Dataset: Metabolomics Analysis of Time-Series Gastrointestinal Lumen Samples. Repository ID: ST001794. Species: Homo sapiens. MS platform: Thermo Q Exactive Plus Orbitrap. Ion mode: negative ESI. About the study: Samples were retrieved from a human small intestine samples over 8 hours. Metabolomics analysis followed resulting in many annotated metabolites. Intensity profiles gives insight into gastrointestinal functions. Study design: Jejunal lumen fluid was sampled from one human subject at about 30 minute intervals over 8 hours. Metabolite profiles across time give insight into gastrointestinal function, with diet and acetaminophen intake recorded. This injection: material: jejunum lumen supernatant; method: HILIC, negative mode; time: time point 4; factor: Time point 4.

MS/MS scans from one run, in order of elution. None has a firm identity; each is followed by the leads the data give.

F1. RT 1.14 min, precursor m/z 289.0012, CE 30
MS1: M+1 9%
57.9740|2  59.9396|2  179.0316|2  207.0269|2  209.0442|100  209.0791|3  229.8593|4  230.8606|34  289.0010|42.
C10H9O8S-; most likely C10H10O8S as [M-H]-. No structure assigned. This scan alone may not settle the call.

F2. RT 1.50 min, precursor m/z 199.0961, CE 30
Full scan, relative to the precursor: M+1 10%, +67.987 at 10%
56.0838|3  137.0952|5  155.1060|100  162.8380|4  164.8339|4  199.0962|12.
C10H15O4-; most likely C10H16O4 as [M-H]-. No structure assigned.
Candidates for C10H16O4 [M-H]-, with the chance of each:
37% 2,7-dimethyloct-4-enedioic acid, CC(CC=CCC(C)C(=O)O)C(=O)O
63% not listed

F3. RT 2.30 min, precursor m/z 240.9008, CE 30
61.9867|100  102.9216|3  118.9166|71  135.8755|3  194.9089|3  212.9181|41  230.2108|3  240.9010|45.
Reads as inorganic or metal-containing ion.

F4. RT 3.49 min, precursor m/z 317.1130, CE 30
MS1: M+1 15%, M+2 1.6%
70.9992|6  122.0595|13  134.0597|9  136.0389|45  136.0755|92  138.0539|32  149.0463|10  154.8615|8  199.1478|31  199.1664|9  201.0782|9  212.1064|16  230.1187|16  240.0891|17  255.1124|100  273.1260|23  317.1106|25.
Tentatively C=CC1=C(C)C(O)(C=C2NC(=O)C(CCC(=O)O)=C2C)NC1=O or a related isomer (C16H18N2O5, [M-H]-).
Candidates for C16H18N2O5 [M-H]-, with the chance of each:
16% C=CC1=C(C)C(=O)NC1(O)C=C1NC(=O)C(CCC(=O)O)=C1C
11% C=CC1=C(C)C(O)(C=C2NC(=O)C(CCC(=O)O)=C2C)NC1=O
5% C=CC1=C(C)C(=CC2(O)NC(=O)C(CCC(=O)O)=C2C)NC1=O
68% not listed

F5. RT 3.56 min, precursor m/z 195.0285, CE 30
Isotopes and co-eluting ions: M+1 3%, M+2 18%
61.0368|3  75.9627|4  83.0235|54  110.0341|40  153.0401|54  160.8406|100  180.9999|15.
Best ion formula, uncertain: C7H8NaO5-. Another ion of the same compound would help confirm this. Much of the strong signal is not assigned to this ion.

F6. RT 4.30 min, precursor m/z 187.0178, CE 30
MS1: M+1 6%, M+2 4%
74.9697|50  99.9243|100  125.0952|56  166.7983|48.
Reads as inorganic or metal-containing ion.

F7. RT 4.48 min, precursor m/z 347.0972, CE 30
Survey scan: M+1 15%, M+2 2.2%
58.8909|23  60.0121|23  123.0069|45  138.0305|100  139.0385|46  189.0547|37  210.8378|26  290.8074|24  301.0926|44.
The ion is C14H19O10-. Likely class: Organooxygen compounds. This scan alone may not settle the call.

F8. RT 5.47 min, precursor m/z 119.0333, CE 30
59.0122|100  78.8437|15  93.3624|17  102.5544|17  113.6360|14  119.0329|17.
Best ion formula, uncertain: C4H7O4-. May be an in-source fragment.

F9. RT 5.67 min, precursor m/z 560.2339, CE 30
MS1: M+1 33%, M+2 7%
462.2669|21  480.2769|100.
Best ion formula, uncertain: C26H44NO6P2S-.

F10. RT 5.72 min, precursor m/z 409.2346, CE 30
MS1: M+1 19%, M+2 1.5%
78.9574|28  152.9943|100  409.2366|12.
Fragment formulas: 152.9943 C3H6O5P-, 78.9574 O3P-. Likely the lipid LPA 16:0 (C19H39O7P, [M-H]-).

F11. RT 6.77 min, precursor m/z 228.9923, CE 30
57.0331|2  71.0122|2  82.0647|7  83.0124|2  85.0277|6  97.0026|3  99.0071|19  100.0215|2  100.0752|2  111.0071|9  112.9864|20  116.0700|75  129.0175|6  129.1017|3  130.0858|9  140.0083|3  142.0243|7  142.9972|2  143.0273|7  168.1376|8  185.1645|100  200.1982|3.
Best ion formula, uncertain: C6H8ClO7-. The selected precursor is its M+2 isotope peak. The spectrum may be mixed.

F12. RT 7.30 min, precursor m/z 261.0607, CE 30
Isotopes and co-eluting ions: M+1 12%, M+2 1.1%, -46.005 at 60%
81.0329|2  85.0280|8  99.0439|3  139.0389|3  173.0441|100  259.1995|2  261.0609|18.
Best ion formula, uncertain: C10H13O8-. Another ion of the same compound would help confirm this.

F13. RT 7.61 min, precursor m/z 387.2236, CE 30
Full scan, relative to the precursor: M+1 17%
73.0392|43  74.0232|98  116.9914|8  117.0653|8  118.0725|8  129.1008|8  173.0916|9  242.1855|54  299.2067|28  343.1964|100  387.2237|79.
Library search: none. Candidate ion formulas, none certain: C17H31N4O6-, score 0.38. Fragments with one fitting formula: 74.0232 C2H4NO2-, 73.0392 C2H5N2O-.

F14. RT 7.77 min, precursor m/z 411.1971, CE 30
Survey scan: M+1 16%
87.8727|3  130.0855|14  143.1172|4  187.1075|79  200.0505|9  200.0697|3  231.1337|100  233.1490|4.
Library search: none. Candidate ion formulas, none certain: C16H31N2O10-, score 0.58. If C16H31N2O10-: assigned ions: 231.1337 C10H19N2O4-, 187.1075 C8H15N2O3-, 130.0855 C6H12NO2-. Precursor loses C6H12O6 to 231.1337.

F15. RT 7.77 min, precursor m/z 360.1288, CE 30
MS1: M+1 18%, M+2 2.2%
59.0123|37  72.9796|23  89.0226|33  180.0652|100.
Best ion formula, uncertain: C15H22NO9-.
Candidates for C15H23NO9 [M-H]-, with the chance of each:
27% 5-Demethylsimmondsin, COC1C(O)CC(OC2OC(CO)C(O)C(O)C2O)C(=CC#N)C1O
73% not listed

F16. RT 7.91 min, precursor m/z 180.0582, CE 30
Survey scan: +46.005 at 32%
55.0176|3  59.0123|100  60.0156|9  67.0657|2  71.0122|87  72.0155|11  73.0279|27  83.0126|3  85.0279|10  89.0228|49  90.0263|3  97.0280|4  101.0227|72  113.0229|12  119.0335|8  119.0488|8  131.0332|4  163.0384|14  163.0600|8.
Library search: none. Formula: undetermined.

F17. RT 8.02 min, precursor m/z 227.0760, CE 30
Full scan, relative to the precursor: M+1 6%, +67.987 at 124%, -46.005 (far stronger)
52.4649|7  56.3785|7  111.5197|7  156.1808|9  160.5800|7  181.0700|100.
The ion is C7H15O8-. Likely class: Organooxygen compounds. This scan alone may not settle the call.

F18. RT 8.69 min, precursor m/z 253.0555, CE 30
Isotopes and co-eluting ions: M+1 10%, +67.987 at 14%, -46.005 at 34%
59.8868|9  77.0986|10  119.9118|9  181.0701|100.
Best ion formula, uncertain: C8H13O9-. Another ion of the same compound would help confirm this.

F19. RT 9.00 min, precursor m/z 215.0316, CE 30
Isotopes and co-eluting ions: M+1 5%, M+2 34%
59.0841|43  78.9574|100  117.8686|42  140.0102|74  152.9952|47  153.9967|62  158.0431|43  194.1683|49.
C5H12O7P-; most likely C5H13O7P as [M-H]-. No structure assigned.

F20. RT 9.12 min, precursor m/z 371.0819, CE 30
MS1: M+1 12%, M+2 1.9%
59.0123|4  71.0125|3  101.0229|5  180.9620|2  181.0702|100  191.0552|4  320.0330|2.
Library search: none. Candidate ion formulas, none certain: C12H19O13-, score 0.73; C13H15N4O9-, score 0.24. Top candidate: [M-H]- of C12H20O13. If C12H19O13-: peaks explained: 191.0552 C7H11O6-, 181.0702 C6H13O6-, 101.0229 C4H5O3-.

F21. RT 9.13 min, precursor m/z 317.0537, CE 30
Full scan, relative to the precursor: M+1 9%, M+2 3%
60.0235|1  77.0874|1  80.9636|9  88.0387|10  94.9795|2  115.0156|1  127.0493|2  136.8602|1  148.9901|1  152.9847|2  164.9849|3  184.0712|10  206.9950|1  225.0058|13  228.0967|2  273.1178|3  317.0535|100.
Best ion formula, uncertain: C9H17O10S-.
Candidates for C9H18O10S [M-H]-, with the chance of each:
39% O=S(=O)(O)CC1OC(OCC(O)CO)C(O)C(O)C1O
13% O=S(=O)(O)CC1OC(OC(CO)CO)C(O)C(O)C1O
5% O=S(=O)(O)CC1OC(C(O)C(O)CO)C(O)C(O)C1O
43% not listed

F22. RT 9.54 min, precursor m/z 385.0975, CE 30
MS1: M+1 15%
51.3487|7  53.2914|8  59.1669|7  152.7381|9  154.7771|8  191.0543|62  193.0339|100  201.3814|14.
Best ion formula, uncertain: C12H18N4NaO9-. Another ion of the same compound would help confirm this.
